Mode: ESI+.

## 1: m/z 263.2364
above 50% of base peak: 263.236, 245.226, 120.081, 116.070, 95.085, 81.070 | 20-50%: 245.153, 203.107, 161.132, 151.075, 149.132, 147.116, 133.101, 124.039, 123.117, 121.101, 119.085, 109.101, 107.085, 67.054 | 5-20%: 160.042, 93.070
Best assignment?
Neutral losses: H2O to 245.226. By mass alone: 161.132 C12H17+, 149.132 C11H17+, 147.116 C11H15+, 133.101 C10H13+, 123.117 C9H15+, 119.085 C9H11+, 109.101 C8H13+, 107.085 C8H11+, 95.085 C7H11+, 93.070 C7H9+, 81.070 C6H9+, 67.054 C5H7+. Retention 2.4 min.

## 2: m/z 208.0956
above 50% of base peak: 143.997, 107.049 [C7H7O+], 84.960 | 20-50%: 191.070 [C11H11O3+ loss of NH3], 149.023 [C8H5O3+ loss of C3H9N], 148.075 [C9H10NO+ loss of C2H4O2], 135.044 [C8H7O2+ loss of C3H7NO], 131.049 [C9H7O+ loss of C2H7NO2], 120.081 [C8H10N+ loss of C3H4O3], 102.970, 60.045 [C2H6NO+] | 5-20%: 208.094 [C11H14NO3+ (precursor)], 166.086 [C9H12NO2+ loss of C2H2O], 163.075 [C10H11O2+ loss of CH3NO], 160.075 [C10H10NO+ loss of CH4O2], 149.060 [C9H9O2+ loss of C2H5NO], 133.065 [C9H9O+ loss of C2H5NO2], 125.986, 124.073, 120.981, 107.010, 106.065 [C7H8N+]
Which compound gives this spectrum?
Tentative composition C11H14NO3+. Estimated probability 0.76. Retention 2.5 min.

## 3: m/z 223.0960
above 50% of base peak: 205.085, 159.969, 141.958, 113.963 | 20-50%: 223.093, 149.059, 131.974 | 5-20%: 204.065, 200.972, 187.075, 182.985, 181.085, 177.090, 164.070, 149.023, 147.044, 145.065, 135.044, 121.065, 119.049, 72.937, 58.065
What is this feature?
Ion C12H15O4+, likely [M+H]+ of C12H14O4; structure open. Retention 2.5 min.

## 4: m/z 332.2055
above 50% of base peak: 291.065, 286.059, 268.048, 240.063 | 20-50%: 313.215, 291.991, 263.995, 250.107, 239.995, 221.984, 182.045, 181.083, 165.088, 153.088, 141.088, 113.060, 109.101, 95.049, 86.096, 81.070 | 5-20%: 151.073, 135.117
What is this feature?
Tentative composition C16H30NO6+. A better scan would help confirm this. Some main peaks are unassigned, so the spectrum may be mixed. Retention 2.5 min.

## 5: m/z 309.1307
above 50% of base peak: 309.131 [C14H22NaO6+ (precursor)] | 20-50%: 235.096 [C13H15O4+ loss of CH7NaO2] | 5-20%: 286.086, 263.127, 217.085 [C13H13O3+ loss of CH9NaO3], 179.070 [C10H11O3+], 173.000, 161.059 [C10H9O2+], 123.044 [C7H7O2+] | below 5%: 291.122, 273.114, 273.039, 250.108, 245.116, 245.046, 231.064, 207.065 [C11H11O4+], 169.085 [C9H13O3+], 149.984, 131.974, 95.049 [C6H7O+], 81.070 [C6H9+]
Annotation?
Ion C14H22NaO6+, likely [M+Na]+ of C14H22O6; structure open. A better scan would help confirm this. Estimated probability 0.73. Retention 2.5 min.

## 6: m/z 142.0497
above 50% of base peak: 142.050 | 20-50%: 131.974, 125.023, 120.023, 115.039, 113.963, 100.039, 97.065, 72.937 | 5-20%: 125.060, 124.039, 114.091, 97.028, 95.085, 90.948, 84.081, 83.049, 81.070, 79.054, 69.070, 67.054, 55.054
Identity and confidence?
Ion formula C6H8NO3+; adduct and structure open. A better scan would help confirm this. Retention 2.5 min.

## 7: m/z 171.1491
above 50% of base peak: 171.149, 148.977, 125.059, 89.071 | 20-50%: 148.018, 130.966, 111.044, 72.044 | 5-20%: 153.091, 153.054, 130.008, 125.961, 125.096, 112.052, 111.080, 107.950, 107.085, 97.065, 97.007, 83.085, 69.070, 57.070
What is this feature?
Tentative composition C9H19N2O+. Some main peaks are unassigned, so the spectrum may be mixed. Retention 2.5 min.

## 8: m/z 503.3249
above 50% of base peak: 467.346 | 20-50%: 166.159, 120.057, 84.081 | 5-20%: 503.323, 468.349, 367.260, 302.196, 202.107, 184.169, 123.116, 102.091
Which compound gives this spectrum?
By mass alone: 166.159 C11H20N+, 123.116 C9H15+, 102.091 C5H12NO+, 84.081 C5H10N+. Often a marker: 84.081 (lysine or pipecolate immonium); isomers are possible. Retention 2.6 min.

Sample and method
Sample origin: Alternaria
Acquired on: Q Exactive
This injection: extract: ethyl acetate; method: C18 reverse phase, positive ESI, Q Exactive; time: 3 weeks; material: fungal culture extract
Title: Chemical and Genetic Fungal Diversity
